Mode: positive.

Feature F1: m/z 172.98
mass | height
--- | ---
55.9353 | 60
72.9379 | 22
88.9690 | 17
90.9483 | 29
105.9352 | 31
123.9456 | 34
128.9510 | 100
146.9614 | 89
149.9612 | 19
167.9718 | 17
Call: Likely inorganic or metal-containing ion. Eluted at 1.2 min.

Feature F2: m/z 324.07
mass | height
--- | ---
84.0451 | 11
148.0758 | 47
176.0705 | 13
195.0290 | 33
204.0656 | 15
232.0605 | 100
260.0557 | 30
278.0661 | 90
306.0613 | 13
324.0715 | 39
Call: By mass alone: 148.0758 C9H10NO+, 84.0451 C4H6NO+. Eluted at 1.2 min.

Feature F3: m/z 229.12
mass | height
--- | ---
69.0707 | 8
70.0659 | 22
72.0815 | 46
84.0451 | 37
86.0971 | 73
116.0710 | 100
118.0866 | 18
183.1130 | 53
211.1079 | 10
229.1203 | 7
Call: By mass alone: 118.0866 C5H12NO2+, 116.0710 C5H10NO2+, 86.0971 C5H12N+, 84.0451 C4H6NO+. Often a marker: 86.0971 (leucine or isoleucine immonium), 84.0451 (glutamate or glutamine fragment); isomers are possible. Eluted at 1.2 min.

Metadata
Species: Epicoccum nigrum
Instrument: Q Exactive Plus
Preparation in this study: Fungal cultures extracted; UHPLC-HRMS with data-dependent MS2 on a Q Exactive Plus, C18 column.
Method: UHPLC-HRMS ddMS2 C18 Q Exactive Plus
Data set: environmental fungi dataset 01
